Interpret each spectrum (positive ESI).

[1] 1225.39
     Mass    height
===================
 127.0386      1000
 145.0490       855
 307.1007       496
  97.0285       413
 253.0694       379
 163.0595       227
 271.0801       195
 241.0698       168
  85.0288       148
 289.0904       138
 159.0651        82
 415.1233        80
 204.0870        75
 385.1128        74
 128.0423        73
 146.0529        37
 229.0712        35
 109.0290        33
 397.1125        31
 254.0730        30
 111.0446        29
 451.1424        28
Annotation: Small ions: 97.0285 C5H5O2+, 85.0288 C4H5O2+. Observed at 180 s.

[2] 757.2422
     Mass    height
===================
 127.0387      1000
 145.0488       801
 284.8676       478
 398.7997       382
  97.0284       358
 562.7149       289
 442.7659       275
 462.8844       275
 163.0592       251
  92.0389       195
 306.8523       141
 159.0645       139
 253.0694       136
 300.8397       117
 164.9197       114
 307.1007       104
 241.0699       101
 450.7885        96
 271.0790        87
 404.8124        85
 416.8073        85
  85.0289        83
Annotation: Small ions: 85.0289 C4H5O2+. Observed at 185 s.

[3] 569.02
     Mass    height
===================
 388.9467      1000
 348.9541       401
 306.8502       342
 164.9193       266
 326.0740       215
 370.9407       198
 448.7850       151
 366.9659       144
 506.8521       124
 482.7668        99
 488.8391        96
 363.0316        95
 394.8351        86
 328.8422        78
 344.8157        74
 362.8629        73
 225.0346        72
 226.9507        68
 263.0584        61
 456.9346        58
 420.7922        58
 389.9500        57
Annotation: Reads as inorganic or metal-containing ion. Observed at 172 s.

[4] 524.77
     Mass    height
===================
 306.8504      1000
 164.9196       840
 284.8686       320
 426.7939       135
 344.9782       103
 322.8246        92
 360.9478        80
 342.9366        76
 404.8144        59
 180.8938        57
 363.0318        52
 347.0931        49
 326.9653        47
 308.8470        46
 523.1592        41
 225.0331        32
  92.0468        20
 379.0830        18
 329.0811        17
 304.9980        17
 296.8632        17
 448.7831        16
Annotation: Reads as inorganic or metal-containing ion. Observed at 178 s.

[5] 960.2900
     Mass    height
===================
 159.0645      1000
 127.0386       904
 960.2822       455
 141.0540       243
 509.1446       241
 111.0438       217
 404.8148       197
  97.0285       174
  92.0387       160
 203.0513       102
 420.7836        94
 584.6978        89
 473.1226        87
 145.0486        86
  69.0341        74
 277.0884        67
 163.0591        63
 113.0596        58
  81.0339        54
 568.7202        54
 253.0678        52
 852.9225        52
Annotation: Small ions: 97.0285 C5H5O2+, 81.0339 C5H5O+, 69.0341 C4H5O+. Observed at 181 s.

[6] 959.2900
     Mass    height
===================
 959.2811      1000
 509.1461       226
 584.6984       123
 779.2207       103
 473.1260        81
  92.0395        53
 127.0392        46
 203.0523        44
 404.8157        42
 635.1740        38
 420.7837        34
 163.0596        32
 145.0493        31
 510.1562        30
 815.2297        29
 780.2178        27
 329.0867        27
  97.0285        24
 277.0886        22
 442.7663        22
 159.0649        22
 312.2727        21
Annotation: Small ions: 127.0392 C6H7O3+, 97.0285 C5H5O2+. Observed at 177 s.

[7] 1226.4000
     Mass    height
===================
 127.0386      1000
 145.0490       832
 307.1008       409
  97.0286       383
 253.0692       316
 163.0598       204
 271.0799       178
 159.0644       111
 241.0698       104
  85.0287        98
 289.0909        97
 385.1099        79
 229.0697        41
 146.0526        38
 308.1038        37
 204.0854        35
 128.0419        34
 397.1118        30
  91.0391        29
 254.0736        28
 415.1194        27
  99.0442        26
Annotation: Small ions: 97.0286 C5H5O2+, 85.0287 C4H5O2+. Observed at 182 s.

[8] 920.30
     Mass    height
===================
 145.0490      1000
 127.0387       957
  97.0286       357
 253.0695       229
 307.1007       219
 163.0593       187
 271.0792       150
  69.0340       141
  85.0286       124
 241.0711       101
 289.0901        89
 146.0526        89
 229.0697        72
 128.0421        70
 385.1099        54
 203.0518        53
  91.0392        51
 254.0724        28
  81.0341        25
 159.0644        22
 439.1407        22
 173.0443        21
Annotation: Small ions: 97.0286 C5H5O2+, 91.0392 C3H7O3+, 85.0286 C4H5O2+, 69.0340 C4H5O+. Observed at 180 s.

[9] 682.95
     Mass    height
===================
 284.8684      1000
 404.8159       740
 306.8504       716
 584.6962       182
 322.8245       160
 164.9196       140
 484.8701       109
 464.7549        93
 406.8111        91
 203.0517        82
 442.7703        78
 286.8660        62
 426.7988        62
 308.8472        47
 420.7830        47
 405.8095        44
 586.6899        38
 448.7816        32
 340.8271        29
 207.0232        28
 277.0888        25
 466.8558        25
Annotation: Reads as inorganic or metal-containing ion. Observed at 174 s.

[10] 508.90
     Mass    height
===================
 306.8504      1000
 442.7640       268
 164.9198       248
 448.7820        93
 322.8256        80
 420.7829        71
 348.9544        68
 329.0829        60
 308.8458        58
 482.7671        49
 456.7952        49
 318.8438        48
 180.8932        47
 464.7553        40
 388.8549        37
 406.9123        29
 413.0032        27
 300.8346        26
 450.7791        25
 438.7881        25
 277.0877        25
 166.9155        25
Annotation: Reads as inorganic or metal-containing ion. Observed at 173 s.

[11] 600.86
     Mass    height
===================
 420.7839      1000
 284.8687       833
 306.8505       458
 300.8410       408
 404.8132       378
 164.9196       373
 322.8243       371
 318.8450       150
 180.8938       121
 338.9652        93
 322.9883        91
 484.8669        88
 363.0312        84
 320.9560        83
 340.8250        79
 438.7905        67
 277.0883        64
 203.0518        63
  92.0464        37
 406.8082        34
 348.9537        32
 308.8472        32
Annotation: Reads as inorganic or metal-containing ion. Observed at 176 s.

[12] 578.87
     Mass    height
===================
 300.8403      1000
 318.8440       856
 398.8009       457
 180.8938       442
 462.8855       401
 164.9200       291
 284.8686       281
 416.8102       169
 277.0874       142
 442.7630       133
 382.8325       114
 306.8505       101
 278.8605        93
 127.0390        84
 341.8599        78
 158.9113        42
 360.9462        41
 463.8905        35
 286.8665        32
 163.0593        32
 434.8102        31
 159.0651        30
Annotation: Reads as inorganic or metal-containing ion. Observed at 179 s.

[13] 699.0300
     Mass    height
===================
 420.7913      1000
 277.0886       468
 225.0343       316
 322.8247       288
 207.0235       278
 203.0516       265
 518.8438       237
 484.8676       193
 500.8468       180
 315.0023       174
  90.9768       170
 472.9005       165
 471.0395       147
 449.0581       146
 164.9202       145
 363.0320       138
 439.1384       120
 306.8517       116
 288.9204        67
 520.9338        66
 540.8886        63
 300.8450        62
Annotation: Reads as inorganic or metal-containing ion. Observed at 172 s.

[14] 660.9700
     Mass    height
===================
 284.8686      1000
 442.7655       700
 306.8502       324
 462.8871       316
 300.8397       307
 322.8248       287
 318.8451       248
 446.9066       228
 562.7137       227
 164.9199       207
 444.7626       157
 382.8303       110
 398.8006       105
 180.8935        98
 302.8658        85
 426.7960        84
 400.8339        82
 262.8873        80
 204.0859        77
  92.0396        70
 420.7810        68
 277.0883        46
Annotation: Reads as inorganic or metal-containing ion. Observed at 175 s.

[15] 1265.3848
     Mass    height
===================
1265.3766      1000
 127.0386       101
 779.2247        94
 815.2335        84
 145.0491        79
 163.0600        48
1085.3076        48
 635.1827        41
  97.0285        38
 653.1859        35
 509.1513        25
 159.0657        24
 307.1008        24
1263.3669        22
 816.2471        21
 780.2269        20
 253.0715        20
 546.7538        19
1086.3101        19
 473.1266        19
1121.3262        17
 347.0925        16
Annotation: Small ions: 159.0657 C7H11O4+, 97.0285 C5H5O2+. Observed at 178 s.

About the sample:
Source: Nostoc punctiforme
Mass spectrometer: Q Exactive
Study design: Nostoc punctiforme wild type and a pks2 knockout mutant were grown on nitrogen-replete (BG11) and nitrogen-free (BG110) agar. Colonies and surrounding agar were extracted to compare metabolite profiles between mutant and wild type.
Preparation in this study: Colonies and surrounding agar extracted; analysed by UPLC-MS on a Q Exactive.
Genotype: wild type
Extract: agar surrounding colonies
Strain: ATCC 29133 (PCC 73102)
Title: Nostoc punctiforme ATCC 29133
MassIVE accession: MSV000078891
